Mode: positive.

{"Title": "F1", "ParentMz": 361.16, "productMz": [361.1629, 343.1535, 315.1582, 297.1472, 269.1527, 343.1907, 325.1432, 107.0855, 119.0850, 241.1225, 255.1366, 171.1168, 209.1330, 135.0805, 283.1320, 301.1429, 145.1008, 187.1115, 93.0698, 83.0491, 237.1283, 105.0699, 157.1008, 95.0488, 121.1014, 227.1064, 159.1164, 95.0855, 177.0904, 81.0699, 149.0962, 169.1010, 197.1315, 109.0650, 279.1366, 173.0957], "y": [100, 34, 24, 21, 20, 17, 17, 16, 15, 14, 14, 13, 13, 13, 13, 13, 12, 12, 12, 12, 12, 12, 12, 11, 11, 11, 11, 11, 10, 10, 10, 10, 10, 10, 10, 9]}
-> Probably not a sample metabolite as such: calcium adduct ion, CaC15H31NO4S+. Confidence 0.56. Retention 384 s.

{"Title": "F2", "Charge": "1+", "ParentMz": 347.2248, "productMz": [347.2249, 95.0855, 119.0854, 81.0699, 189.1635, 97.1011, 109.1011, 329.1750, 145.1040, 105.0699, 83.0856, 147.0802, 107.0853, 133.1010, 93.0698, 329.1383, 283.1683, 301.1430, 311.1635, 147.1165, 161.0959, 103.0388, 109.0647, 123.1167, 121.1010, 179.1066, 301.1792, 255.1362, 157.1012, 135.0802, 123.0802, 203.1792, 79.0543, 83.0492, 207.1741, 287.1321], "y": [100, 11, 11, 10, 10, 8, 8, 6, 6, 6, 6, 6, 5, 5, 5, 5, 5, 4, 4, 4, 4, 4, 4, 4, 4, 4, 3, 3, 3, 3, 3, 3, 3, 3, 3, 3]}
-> Small ions: 157.1012 C12H13+, 147.1165 C11H15+, 135.0802 C9H11O+, 123.1167 C9H15+, 123.0802 C8H11O+, 121.1010 C9H13+, 119.0854 C9H11+, 109.1011 C8H13+, 109.0647 C7H9O+, 107.0853 C8H11+, 105.0699 C8H9+, 103.0388 C4H7O3+, 97.1011 C7H13+, 95.0855 C7H11+, 93.0698 C7H9+, 83.0856 C6H11+, 83.0492 C5H7O+, 81.0699 C6H9+, 79.0543 C6H7+. Retention 384 s.

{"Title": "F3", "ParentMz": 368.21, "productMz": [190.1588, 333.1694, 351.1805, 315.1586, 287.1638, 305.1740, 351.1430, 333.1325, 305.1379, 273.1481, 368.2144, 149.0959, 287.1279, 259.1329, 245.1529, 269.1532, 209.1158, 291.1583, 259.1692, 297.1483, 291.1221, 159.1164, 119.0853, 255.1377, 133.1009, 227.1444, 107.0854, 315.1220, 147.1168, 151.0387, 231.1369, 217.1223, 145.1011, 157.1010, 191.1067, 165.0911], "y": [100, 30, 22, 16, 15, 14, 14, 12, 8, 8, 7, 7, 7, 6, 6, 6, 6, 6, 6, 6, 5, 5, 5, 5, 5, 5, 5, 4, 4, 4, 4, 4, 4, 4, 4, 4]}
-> Small ions: 159.1164 C12H15+, 149.0959 C10H13O+. Retention 386 s.

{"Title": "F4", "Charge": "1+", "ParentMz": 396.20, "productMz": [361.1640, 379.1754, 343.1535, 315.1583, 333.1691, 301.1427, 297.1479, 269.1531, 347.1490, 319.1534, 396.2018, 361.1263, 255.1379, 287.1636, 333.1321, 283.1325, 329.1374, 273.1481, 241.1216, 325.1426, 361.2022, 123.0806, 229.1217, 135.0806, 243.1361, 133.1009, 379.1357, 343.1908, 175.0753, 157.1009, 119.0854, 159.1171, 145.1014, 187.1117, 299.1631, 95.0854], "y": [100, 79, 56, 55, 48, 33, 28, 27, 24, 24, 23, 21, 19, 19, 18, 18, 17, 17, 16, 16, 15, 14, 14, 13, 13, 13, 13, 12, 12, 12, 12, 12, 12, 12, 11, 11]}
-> Small ions: 159.1171 C12H15+, 157.1009 C12H13+, 135.0806 C9H11O+, 123.0806 C8H11O+, 119.0854 C9H11+, 95.0854 C7H11+. Retention 386 s.

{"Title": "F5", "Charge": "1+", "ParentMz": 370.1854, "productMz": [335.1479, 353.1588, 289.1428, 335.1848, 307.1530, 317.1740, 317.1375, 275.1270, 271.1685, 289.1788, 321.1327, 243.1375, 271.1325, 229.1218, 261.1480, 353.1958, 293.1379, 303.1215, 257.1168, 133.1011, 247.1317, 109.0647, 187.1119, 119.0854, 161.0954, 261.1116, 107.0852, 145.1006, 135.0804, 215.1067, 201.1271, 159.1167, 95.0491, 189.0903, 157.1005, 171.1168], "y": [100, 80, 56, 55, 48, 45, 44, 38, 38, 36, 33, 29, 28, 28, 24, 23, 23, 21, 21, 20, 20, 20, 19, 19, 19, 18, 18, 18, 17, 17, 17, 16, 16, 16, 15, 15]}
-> Small ions: 171.1168 C13H15+, 159.1167 C12H15+, 135.0804 C9H11O+, 119.0854 C9H11+, 109.0647 C7H9O+, 107.0852 C8H11+, 95.0491 C6H7O+. Retention 387 s.

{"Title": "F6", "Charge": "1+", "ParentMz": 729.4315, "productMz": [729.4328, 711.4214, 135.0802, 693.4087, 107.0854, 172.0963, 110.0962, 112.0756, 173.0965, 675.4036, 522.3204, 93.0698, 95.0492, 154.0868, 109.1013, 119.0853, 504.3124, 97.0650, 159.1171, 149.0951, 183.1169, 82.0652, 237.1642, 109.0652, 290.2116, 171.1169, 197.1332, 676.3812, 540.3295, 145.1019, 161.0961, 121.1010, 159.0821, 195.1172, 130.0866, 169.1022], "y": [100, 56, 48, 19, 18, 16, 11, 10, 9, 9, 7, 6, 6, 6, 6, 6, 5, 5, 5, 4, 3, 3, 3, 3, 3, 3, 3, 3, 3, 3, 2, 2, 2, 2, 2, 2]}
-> Small ions: 172.0963 C8H14NO3+, 159.1171 C12H15+, 135.0802 C9H11O+, 119.0853 C9H11+, 112.0756 C6H10NO+, 110.0962 C7H12N+, 109.1013 C8H13+, 109.0652 C7H9O+, 107.0854 C8H11+, 97.0650 C6H9O+, 95.0492 C6H7O+, 93.0698 C7H9+, 82.0652 C5H8N+. Retention 391 s.

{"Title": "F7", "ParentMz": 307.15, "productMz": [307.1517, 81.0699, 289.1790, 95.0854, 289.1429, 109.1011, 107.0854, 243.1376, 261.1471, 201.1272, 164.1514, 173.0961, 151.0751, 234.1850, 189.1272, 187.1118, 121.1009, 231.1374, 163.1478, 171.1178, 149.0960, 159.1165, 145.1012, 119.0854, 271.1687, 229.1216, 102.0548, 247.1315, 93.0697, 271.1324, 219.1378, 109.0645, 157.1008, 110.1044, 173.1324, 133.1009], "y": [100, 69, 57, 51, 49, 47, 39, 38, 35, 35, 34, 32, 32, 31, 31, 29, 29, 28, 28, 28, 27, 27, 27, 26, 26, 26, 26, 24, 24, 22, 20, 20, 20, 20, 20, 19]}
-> Small ions: 163.1478 C12H19+, 157.1008 C12H13+, 149.0960 C10H13O+, 121.1009 C9H13+, 119.0854 C9H11+, 109.1011 C8H13+, 109.0645 C7H9O+, 107.0854 C8H11+, 102.0548 C4H8NO2+, 95.0854 C7H11+, 93.0697 C7H9+, 81.0699 C6H9+. Retention 391 s.

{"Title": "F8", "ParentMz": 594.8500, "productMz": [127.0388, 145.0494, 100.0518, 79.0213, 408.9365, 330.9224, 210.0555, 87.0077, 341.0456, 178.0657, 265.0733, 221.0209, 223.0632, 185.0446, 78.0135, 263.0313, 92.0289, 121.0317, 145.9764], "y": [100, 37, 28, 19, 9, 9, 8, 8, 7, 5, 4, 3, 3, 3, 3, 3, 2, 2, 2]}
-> Small ions: 145.0494 C6H9O4+, 127.0388 C6H7O3+, 87.0077 C3H3O3+. Retention 393 s.

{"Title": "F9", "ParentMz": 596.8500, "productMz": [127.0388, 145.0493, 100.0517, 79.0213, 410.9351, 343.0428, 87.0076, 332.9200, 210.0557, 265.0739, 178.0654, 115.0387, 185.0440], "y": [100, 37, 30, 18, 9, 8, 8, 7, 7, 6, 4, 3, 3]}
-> Small ions: 145.0493 C6H9O4+, 127.0388 C6H7O3+, 87.0076 C3H3O3+. Retention 394 s.

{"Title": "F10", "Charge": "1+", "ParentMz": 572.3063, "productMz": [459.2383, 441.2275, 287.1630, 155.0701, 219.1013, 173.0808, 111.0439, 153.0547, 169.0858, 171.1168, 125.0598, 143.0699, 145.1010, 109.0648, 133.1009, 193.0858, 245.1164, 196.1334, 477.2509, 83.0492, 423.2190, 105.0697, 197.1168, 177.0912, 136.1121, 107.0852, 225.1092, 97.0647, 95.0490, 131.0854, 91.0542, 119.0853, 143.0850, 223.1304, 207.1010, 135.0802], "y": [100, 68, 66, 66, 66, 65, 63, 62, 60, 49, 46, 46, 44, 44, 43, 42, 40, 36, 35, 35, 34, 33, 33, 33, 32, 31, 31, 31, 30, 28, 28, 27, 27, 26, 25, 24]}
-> Small ions: 173.0808 C8H13O4+, 171.1168 C13H15+, 169.0858 C9H13O3+, 155.0701 C8H11O3+, 153.0547 C8H9O3+, 143.0850 C11H11+, 143.0699 C7H11O3+, 136.1121 C9H14N+, 135.0802 C9H11O+, 131.0854 C10H11+, 125.0598 C7H9O2+, 119.0853 C9H11+, 111.0439 C6H7O2+, 109.0648 C7H9O+, 107.0852 C8H11+, 105.0697 C8H9+, 97.0647 C6H9O+, 95.0490 C6H7O+, 91.0542 C7H7+, 83.0492 C5H7O+. Retention 396 s.

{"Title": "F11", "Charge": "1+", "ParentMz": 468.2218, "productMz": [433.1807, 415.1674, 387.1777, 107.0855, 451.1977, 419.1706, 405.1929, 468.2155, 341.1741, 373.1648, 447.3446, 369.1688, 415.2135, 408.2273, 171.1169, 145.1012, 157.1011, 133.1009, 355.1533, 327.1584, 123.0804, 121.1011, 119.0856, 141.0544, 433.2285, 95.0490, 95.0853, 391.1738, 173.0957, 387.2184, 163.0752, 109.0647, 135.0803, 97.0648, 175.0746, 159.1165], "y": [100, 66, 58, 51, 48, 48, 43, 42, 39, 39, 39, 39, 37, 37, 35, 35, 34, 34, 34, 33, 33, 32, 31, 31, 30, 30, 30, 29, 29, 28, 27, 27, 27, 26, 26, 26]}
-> Small ions: 171.1169 C13H15+, 159.1165 C12H15+, 157.1011 C12H13+, 141.0544 C7H9O3+, 135.0803 C9H11O+, 123.0804 C8H11O+, 121.1011 C9H13+, 119.0856 C9H11+, 109.0647 C7H9O+, 107.0855 C8H11+, 97.0648 C6H9O+, 95.0853 C7H11+, 95.0490 C6H7O+. Retention 397 s.

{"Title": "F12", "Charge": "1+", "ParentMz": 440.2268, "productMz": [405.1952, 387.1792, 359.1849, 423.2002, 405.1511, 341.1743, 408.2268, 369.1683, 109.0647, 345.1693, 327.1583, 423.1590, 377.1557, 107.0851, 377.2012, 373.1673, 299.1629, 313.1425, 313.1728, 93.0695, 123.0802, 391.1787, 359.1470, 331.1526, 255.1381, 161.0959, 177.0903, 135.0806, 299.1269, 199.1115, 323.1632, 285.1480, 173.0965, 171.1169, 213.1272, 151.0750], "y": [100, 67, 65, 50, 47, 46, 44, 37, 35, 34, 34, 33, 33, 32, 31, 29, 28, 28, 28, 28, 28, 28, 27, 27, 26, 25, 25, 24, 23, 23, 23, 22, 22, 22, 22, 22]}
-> Small ions: 171.1169 C13H15+, 135.0806 C9H11O+, 123.0802 C8H11O+, 109.0647 C7H9O+, 107.0851 C8H11+, 93.0695 C7H9+. Retention 399 s.

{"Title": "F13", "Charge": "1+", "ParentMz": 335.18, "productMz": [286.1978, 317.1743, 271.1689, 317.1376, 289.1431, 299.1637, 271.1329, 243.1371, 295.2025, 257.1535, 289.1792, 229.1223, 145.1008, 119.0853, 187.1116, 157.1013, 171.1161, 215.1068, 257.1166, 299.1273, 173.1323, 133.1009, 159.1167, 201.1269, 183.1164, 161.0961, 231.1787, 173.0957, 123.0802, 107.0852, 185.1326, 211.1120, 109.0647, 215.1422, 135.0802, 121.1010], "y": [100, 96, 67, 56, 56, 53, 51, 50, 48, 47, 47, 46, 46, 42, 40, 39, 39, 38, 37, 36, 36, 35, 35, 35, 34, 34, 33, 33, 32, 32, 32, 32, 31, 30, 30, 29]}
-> Probably not a sample metabolite as such: calcium adduct ion, CaC14H33NO3S+. Confidence 0.58. Retention 404 s.

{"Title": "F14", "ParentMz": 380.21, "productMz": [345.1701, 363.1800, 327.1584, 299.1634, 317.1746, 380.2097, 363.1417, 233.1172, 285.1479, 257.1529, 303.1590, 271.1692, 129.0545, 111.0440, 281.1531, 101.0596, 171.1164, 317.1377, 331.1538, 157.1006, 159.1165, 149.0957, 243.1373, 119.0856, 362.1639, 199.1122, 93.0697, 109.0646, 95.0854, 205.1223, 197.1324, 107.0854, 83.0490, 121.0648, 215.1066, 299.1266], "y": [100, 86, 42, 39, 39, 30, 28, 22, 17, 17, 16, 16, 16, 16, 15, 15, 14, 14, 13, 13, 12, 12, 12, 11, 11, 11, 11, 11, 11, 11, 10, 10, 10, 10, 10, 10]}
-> Small ions: 171.1164 C13H15+, 159.1165 C12H15+, 157.1006 C12H13+, 149.0957 C10H13O+, 129.0545 C6H9O3+, 121.0648 C8H9O+, 119.0856 C9H11+, 111.0440 C6H7O2+, 109.0646 C7H9O+, 107.0854 C8H11+, 101.0596 C5H9O2+, 95.0854 C7H11+, 93.0697 C7H9+, 83.0490 C5H7O+. Retention 404 s.

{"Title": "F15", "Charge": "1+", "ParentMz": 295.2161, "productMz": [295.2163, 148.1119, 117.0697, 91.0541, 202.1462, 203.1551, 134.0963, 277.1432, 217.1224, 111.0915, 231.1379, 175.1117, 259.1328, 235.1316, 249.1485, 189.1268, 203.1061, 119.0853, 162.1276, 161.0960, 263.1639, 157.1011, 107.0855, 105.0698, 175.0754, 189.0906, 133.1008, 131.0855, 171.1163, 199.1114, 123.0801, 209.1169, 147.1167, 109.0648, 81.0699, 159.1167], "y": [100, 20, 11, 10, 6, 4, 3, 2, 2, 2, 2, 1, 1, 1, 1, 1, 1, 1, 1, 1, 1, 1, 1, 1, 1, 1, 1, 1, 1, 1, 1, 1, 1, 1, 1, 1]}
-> The ion at 148.1119 would be the monomer if this is a proton-bound dimer. Small ions: 162.1276 C11H16N+, 157.1011 C12H13+, 148.1119 C10H14N+, 134.0963 C9H12N+, 131.0855 C10H11+, 119.0853 C9H11+, 117.0697 C9H9+, 111.0915 C6H11N2+, 107.0855 C8H11+, 105.0698 C8H9+, 91.0541 C7H7+. Retention 405 s.

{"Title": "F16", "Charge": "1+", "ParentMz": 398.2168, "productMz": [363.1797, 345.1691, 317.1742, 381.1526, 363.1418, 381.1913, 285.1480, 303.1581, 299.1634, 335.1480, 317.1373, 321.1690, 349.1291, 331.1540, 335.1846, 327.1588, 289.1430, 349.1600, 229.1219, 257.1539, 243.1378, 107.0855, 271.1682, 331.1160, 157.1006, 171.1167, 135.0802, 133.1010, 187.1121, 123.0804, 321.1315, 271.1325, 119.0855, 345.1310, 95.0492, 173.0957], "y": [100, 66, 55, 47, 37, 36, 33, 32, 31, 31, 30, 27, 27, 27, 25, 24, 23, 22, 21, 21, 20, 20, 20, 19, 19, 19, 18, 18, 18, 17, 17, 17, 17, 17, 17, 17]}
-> Small ions: 171.1167 C13H15+, 157.1006 C12H13+, 135.0802 C9H11O+, 123.0804 C8H11O+, 119.0855 C9H11+, 107.0855 C8H11+, 95.0492 C6H7O+. Retention 405 s.
